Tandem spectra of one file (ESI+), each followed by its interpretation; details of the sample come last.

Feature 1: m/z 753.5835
478.3251 (1), 570.5220 (11), 579.5339 (1), 580.5367 (15), 581.5240 (1), 694.5096 (21, C38H74NNaO6P+ (C3H9N lost)), 753.5846 (100, precursor)
ID: C41H83N2NaO6P+; most likely C41H83N2O6P as [M+Na]+. No structure assigned. Class: Sphingolipids. Confidence 0.86. Elutes at 6.6 min.

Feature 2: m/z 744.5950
184.0734 (9), 252.2684 (3), 264.2687 (18, C18H34N+), 282.2793 (2), 300.2880 (1), 534.5244 (7, C35H68NO2+), 546.5247 (34, C36H68NO2+), 548.5413 (4, C36H70NO2+), 564.5360 (39, C36H70NO3+), 582.5461 (4, C36H72NO4+), 603.5248 (5), 726.5882 (100, C42H80NO8+ (H2O lost)), 744.5930 (81, precursor)
ID: A weak lead: HexCer 36:1;O3, C42H81NO9, [M+H]+. Confidence 0.54. Elutes at 6.6 min.

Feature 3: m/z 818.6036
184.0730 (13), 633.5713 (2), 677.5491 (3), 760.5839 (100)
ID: Ion formula probably C48H85NO7P+. This scan alone may not settle the call. Elutes at 6.7 min.

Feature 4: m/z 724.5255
119.0854 (1), 121.1023 (1), 129.0547 (1), 131.0858 (1), 133.1015 (1), 157.1025 (1), 171.1166 (1), 185.1339 (1), 203.1802 (3, C15H23+), 266.2846 (3, C18H36N+), 269.2267 (2), 279.2678 (3, C19H35O+), 330.2778 (1), 361.2742 (62, C23H37O3+), 364.2619 (38), 420.2842 (1), 438.3004 (2), 484.2840 (6, C25H43NO6P+), 583.5101 (23, C39H67O3+), 706.5175 (3, C41H73NO6P+ (H2O lost)), 722.2264 (1), 724.5272 (100, precursor)
ID: A weak lead: PE O-36:5, C41H74NO7P, [M+H]+. Confidence 0.59. Elutes at 6.7 min.

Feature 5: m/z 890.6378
252.2688 (1), 264.2675 (15, C18H34N+), 612.6081 (9), 630.6161 (25, C42H80NO2+), 648.6324 (4, C42H82NO3+), 787.4355 (1), 792.6690 (100, C48H90NO7+ (H2O4S lost)), 808.5942 (3), 810.6740 (30), 830.5123 (3), 872.6200 (2), 890.6283 (38, precursor)
ID: A weak lead: SHexCer 42:2;O2, C48H91NO11S, [M+H]+. Confidence 0.64. Elutes at 6.8 min.

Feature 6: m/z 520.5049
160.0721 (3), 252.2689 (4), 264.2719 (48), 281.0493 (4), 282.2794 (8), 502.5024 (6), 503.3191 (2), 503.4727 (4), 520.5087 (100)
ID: Ion formula C34H66NO2+; adduct and structure open. This scan alone may not settle the call. Elutes at 6.9 min.

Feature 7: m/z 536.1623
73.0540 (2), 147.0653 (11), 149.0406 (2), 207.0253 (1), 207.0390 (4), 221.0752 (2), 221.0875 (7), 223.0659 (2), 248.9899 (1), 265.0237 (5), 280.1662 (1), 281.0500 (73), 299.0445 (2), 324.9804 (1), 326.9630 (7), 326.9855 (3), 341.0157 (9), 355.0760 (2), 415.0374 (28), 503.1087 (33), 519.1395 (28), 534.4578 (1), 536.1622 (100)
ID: Likely siloxane background ion. Confidence 0.95. Elutes at 6.9 min.

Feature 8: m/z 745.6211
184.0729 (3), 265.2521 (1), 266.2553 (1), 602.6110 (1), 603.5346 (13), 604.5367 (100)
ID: Ion formula probably C42H86N2O6P+. Elutes at 6.9 min.

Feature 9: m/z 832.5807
184.0733 (2), 603.5243 (1), 604.5368 (2), 627.5381 (1), 649.5167 (11), 745.5507 (2), 773.5110 (12, C43H75NaO8P+ (C3H9N lost)), 774.6006 (7), 832.5837 (100, precursor)
ID: C46H84NNaO8P+; most likely C46H84NO8P as [M+Na]+. No structure assigned. Class: Glycerophospholipids. This scan alone may not settle the call. Confidence 0.75. Elutes at 6.9 min.

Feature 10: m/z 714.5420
185.0858 (1), 265.2513 (1), 278.2861 (1), 291.2680 (1), 325.2735 (14, C20H37O3+), 337.2767 (1), 339.2887 (31, C21H39O3+), 376.2580 (17, C23H36O4+•), 378.2770 (1), 390.2755 (7, C20H41NO4P+), 441.3130 (1), 448.2895 (1), 462.3021 (2), 551.5013 (3, C35H67O4+), 573.5224 (14, C38H69O3+), 679.5297 (1), 696.5255 (2), 712.2706 (1), 714.5423 (100, precursor)
ID: Ion formula probably C40H77NO7P+. Elutes at 7.0 min.

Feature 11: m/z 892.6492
184.0708 (9), 263.2489 (3), 266.2792 (2), 284.2993 (2), 302.3105 (2), 589.5383 (2), 612.5712 (3), 614.6036 (3), 614.6287 (5), 632.6338 (51, C42H82NO2+), 650.6438 (100, C42H84NO3+), 707.5959 (31), 709.5722 (4, C46H77O5+), 718.5710 (7), 761.5726 (3), 774.5865 (5), 774.6528 (2), 789.4803 (6), 792.6442 (3), 792.6710 (3), 794.6613 (23, C48H90O8+•), 810.6761 (2), 810.6923 (2), 812.6926 (69, C48H94NO8+ (SO3 lost)), 832.5173 (27), 834.5951 (38), 836.6525 (1), 889.8020 (1)
ID: A weak lead: SHexCer 42:1;O2, C48H93NO11S, [M+H]+. Confidence 0.58. Elutes at 7.0 min.

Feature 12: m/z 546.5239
147.0776 (8), 262.2534 (100, C18H32N+), 280.2464 (8), 280.2708 (16), 285.2387 (5), 291.2282 (15), 294.1827 (5), 528.5114 (16, C36H66NO+ (H2O lost)), 529.3774 (32)
ID: A weak lead: Cer 36:2;O2, C36H69NO3, [M+H-H2O]+. This scan alone may not settle the call. Confidence 0.59. Elutes at 7.0 min.

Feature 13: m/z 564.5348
59.0659 (1), 121.1031 (2), 250.2537 (5, C17H32N+), 262.2529 (56, C18H32N+), 264.2675 (5, C18H34N+), 267.2779 (2), 280.2592 (8), 284.2905 (2), 284.3015 (1), 516.5153 (4, C35H66NO+ (CH4O2 lost)), 528.5154 (12, C36H66NO+ (2 H2O lost)), 529.5351 (4), 546.5225 (100, C36H68NO2+ (H2O lost)), 546.6022 (1), 547.3350 (1), 547.4143 (3), 547.4919 (2), 564.5425 (50)
ID: A weak lead: Cer 36:2;O2, C36H69NO3, [M+H]+. Confidence 0.58. Elutes at 7.0 min.

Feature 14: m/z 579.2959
197.1551 (6), 207.1026 (8, C12H15O3+), 235.0965 (5, C13H15O4+), 253.1008 (1), 300.1859 (1), 301.1425 (100), 505.3785 (9), 579.2924 (21, precursor)
ID: Ion formula probably C32H44NaO8+. Confidence 0.73. Elutes at 7.0 min.

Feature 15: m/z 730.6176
266.2869 (2), 284.2946 (8, C18H38NO+), 302.2972 (2), 339.2789 (1), 340.3960 (14), 385.2712 (2), 452.4913 (1), 532.5413 (3), 550.5544 (72, C36H72NO2+), 568.5674 (100, C36H74NO3+), 589.5189 (1), 589.5452 (3), 712.6099 (1), 712.6376 (1), 730.6233 (69, precursor)
ID: Likely the lipid HexCer 36:0;O2 (C42H83NO8, [M+H]+). Confidence 0.81. Elutes at 7.0 min.

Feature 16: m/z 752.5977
266.2811 (4), 292.3001 (4), 314.2759 (3), 339.2913 (12), 363.2883 (100), 364.2621 (32), 388.2853 (4), 389.3052 (98, C25H41O3+), 390.2779 (56), 414.2851 (6, C22H40NO6+), 486.2935 (6), 512.3137 (5), 611.5387 (90), 734.5366 (10)
ID: Likely the lipid HexCer 36:0;O2 (C42H83NO8, [M+Na]+). This ion alone may not settle the call. Confidence 0.75. Elutes at 7.0 min.

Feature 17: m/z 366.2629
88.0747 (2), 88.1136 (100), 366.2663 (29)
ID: Ion formula probably C21H36NO4+. This scan alone may not settle the call. Much of the strong signal is not assigned to this ion. Elutes at 7.1 min.

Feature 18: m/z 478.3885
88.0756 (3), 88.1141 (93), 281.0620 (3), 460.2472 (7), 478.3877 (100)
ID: Ion formula probably C29H52NO4+. This scan alone may not settle the call. Elutes at 7.1 min.

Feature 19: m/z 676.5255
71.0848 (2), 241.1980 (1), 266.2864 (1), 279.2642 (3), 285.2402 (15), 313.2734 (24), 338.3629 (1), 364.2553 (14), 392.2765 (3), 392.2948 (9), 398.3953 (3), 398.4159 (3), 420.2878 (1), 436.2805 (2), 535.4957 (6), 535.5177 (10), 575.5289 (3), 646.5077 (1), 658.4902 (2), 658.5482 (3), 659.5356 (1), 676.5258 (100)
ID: Ion formula C37H75NO7P+; adduct and structure open. This scan alone may not settle the call. Elutes at 7.1 min.

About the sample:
Species: Mus musculus
Sample: treatment: control diet; material: dorsal root ganglia; time: 16 weeks of age; strain: C57BL/6
Dataset: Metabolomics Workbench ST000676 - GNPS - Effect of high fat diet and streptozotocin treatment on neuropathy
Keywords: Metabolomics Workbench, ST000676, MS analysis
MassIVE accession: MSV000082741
